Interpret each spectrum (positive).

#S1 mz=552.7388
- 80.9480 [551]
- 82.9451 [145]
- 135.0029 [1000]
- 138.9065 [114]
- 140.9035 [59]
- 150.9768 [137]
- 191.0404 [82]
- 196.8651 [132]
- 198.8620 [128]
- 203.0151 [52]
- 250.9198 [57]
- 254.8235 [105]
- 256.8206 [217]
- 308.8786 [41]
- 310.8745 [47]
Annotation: Likely inorganic or metal-containing ion. Estimated probability 0.65. Retention 0.3 min.

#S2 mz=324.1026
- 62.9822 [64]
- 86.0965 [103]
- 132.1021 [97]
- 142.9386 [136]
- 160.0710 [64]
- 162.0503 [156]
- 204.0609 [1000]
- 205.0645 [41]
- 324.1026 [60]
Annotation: Precursor loses C6H10O5 to 162.0503. By mass alone: 132.1021 C6H14NO2+, 86.0965 C5H12N+. Formula: undetermined. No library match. Retention 0.3 min.

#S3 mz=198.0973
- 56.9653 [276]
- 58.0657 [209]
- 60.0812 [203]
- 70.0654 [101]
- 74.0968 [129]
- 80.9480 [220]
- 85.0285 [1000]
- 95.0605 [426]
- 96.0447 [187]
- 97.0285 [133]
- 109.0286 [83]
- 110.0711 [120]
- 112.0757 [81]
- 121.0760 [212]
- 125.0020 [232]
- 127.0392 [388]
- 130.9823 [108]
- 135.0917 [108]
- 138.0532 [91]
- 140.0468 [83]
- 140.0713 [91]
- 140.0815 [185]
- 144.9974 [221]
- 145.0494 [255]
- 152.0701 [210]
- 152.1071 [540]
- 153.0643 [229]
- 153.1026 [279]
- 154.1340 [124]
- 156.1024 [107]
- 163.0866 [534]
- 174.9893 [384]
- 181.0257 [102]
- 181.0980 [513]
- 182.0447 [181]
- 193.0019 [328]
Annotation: Ion formula probably C6H16NO6+. Much of the strong signal is not assigned to this ion. Retention 0.4 min.

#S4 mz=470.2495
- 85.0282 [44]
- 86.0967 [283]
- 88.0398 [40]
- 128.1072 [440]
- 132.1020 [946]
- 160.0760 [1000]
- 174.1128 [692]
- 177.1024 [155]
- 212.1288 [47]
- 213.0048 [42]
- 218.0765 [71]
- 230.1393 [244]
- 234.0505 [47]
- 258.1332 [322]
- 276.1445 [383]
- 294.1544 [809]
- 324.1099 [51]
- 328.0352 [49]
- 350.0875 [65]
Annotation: By mass alone: 174.1128 C8H16NO3+, 132.1020 C6H14NO2+, 128.1072 C7H14NO+, 86.0967 C5H12N+. Possible markers: 86.0967 (leucine or isoleucine immonium). Formula candidates: C22H36N3O8+ 0.41. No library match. Retention 0.5 min.

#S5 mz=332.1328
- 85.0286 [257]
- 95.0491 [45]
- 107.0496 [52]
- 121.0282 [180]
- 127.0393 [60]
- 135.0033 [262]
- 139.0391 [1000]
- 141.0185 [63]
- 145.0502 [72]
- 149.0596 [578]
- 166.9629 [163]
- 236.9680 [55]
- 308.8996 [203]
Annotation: By mass alone: 141.0185 C6H5O4+, 139.0391 C7H7O3+, 127.0393 C6H7O3+, 107.0496 C7H7O+, 85.0286 C4H5O2+. Formula candidates: C14H22NO8+ 0.19. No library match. Retention 0.7 min.

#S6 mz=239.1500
- 57.0705 [59] C4H9+
- 81.0704 [51] C6H9+
- 89.0598 [1000] C4H9O2+ (*CCOCCO)
- 109.0651 [50] C7H9O+
- 124.0431 [99]
- 133.0860 [315] C6H13O3+ (*CCOCCOCCO)
- 162.0918 [50]
- 195.1230 [168] C8H19O5+ (loss of C2H4O)
- 239.1494 [47] C10H23O6+ (precursor)
Annotation: Likely pentaethylene glycol, OCCOCCOCCOCCOCCO (C10H22O6, [M+H]+). Class: Organooxygen compounds. Estimated probability 0.73. Retention 0.8 min.
Candidates for C10H22O6 [M+H]+, with the chance of each: 0.73 pentaethylene glycol, OCCOCCOCCOCCOCCO; 0.27 none of these

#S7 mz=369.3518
- 57.0704 [83] C4H9+
- 69.0702 [118] C5H9+
- 71.0859 [116] C5H11+
- 81.0699 [412] C6H9+
- 83.0857 [204] C6H11+
- 85.1012 [72] C6H13+
- 95.0855 [499] C7H11+
- 97.1015 [98] C7H13+
- 105.0698 [202] C8H9+
- 107.0856 [187] C8H11+
- 109.1014 [484] C8H13+
- 119.0857 [98] C9H11+
- 121.1012 [240] C9H13+
- 123.1167 [94] C9H15+
- 133.1013 [203] C10H13+
- 135.1170 [440] C10H15+
- 137.1332 [74] C10H17+
- 146.0603 [271]
- 147.0641 [78]
- 147.1169 [797] C11H15+
- 149.1324 [207] C11H17+
- 161.1331 [554] C12H17+
- 163.1485 [73] C12H19+
- 175.1483 [263] C13H19+
- 188.0707 [655]
- 189.0743 [618]
- 189.1644 [88] C14H21+
- 190.0769 [277]
- 203.1799 [77] C15H23+
- 205.0972 [103]
- 206.1013 [74]
- 229.0976 [192]
- 230.1008 [78]
- 243.2116 [198] C18H27+
- 334.1198 [81]
- 369.3515 [1000] C27H45+ (precursor)
Annotation: Likely 5-beta-cholestan-3-beta,6-beta-diol, CC(C)CCCC(C)C1CCC2C3CC(O)C4CC(O)CCC4(C)C3CCC12C or a close isomer (C27H48O2, [M+H-2H2O]+). Class: Steroids and steroid derivatives. Estimated probability 0.83. Retention 0.9 min.
Candidates, with the chance of each: 0.26 Cholesterol, CC(C)CCCC(C)C1CCC2C3CC=C4CC(O)CCC4(C)C3CCC12C as [M+H-H2O]+; 0.09 5alpha-cholestane-5,6beta-diol, CC(C)CCCC(C)C1CCC2C3CC(O)C4(O)CCCCC4(C)C3CCC12C as [M+H-2H2O]+; 0.08 5-beta-cholestan-3-beta,6-beta-diol, CC(C)CCCC(C)C1CCC2C3CC(O)C4CC(O)CCC4(C)C3CCC12C as [M+H-2H2O]+; 0.08 CC(C)CCCC(C)C1CCC2C3CCC4CC(O)CC(O)C4(C)C3CCC12C as [M+H-2H2O]+; 0.07 5alpha-Hydroxycholesterol, CC(C)CCCC(C)C1CCC2C3CCC4(O)CC(O)CCC4(C)C3CCC12C as [M+H-2H2O]+; 0.42 none of these

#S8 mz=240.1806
- 57.0705 [97] C4H9+
- 81.0702 [117] C6H9+
- 83.0858 [58] C6H11+
- 84.9599 [80]
- 87.0439 [67] C4H7O2+
- 89.0598 [1000] C4H9O2+
- 107.0712 [63] C4H11O3+
- 132.0443 [65]
- 133.0860 [383]
- 194.9444 [441]
- 195.1226 [678] C8H19O5+ (loss of C2H7N)
- 217.9609 [154]
Annotation: Likely formula C10H22O5 ([M+NH4]+, ion C10H26NO5+). Class: Organooxygen compounds. Estimated probability 0.77. Retention 1.2 min.
Candidates for C10H22O5 [M+NH4]+, with the chance of each: 0.47 3,6,9,12-Tetraoxatetradecan-1-ol, CCOCCOCCOCCOCCO; 0.53 none of these

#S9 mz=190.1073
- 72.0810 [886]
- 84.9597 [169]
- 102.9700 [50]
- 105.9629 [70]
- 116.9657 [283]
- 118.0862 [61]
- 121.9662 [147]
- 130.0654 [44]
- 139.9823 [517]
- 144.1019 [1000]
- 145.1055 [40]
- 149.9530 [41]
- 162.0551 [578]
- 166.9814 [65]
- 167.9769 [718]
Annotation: The ion is C8H16NO4+. Much of the strong signal is not assigned to this ion. Retention 1.6 min.

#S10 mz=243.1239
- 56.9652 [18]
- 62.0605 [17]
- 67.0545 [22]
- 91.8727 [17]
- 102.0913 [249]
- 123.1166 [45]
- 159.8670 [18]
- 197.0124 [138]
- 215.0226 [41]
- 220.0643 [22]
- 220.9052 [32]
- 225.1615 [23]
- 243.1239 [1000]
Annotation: Ion formula probably C12H19O5+. A better scan would help confirm this. Retention 2.7 min.

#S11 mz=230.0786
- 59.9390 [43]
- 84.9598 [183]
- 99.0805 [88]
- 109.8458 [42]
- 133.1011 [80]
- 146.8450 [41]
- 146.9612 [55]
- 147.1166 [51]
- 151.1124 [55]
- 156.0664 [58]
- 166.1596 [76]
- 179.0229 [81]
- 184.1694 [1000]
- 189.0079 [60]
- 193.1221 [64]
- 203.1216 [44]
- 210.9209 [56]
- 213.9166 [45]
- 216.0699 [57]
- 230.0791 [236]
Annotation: The ion is C11H13NNaO3+. Another ion of the same compound would help confirm this. Much of the strong signal is not assigned to this ion. Retention 2.7 min.

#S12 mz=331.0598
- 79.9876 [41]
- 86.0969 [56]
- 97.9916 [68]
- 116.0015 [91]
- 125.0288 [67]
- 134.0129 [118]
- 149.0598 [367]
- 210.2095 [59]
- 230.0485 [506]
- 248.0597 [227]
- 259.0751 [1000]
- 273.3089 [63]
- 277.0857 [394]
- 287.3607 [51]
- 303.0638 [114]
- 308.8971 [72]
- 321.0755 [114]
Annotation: Likely calcium adduct ion: CaC14H15N2O5+. Estimated probability 0.50. Retention 2.9 min.

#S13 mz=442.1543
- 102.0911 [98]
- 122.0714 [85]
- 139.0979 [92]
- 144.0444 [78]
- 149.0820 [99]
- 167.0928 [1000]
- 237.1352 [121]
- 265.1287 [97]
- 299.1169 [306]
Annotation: Formula candidates: C21H24N5O4S+ 0.51. The first would be C21H23N5O4S as [M+H]+. If C21H24N5O4S+: fragments: 265.1287 C12H17N4O3+, 237.1352 C11H17N4O2+, 167.0928 C7H11N4O+, 149.0820 C7H9N4+, 144.0444 C9H6NO+, 139.0979 C6H11N4+, 122.0714 C6H8N3+, 102.0911 C5H12NO+. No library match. Retention 3.0 min.

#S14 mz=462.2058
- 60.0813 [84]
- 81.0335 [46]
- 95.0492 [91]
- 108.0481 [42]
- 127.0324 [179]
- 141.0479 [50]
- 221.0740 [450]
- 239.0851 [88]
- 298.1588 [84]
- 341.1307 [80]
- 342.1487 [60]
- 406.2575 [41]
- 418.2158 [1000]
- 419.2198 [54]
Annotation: Precursor loses CO2 to 418.2158. Formula candidates: C23H32N3O5S+ 0.68. The first would be C23H31N3O5S as [M+H]+. If C23H32N3O5S+: main product ions: 418.2158 C22H32N3O3S+, 342.1487 C15H24N3O4S+, 341.1307 C19H21N2O2S+, 221.0740 C11H13N2OS+, 141.0479 C6H9N2S+, 127.0324 C5H7N2S+, 108.0481 C3H10NOS+, 95.0492 C6H7O+, 81.0335 C5H5O+, 60.0813 C3H10N+. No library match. Retention 3.1 min.

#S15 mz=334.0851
- 86.0060 [185] C3H4NS+
- 114.0007 [238] C4H4NOS+
- 118.0649 [58] C8H8N+
- 130.0655 [254] C9H8N+
- 130.9385 [44]
- 135.0038 [59]
- 143.0269 [168] C5H7N2OS+
- 146.0604 [101] C9H8NO+
- 149.0605 [53] C9H9O2+
- 157.0384 [45]
- 160.0763 [51] C10H10NO+
- 161.0376 [69] C5H9N2O2S+
- 162.0228 [55] C5H8NO3S+
- 171.0227 [403]
- 189.0328 [1000]
- 199.0178 [54] C7H7N2O3S+
- 217.0282 [207] C7H9N2O4S+
- 255.0651 [270]
- 264.9271 [59]
- 274.7355 [45]
- 306.0908 [232] C14H16N3O3S+ (loss of CO)
- 334.0894 [43] C15H16N3O4S+ (precursor)
Annotation: Ion formula probably C15H16N3O4S+. Estimated probability 0.67. Retention 3.1 min.
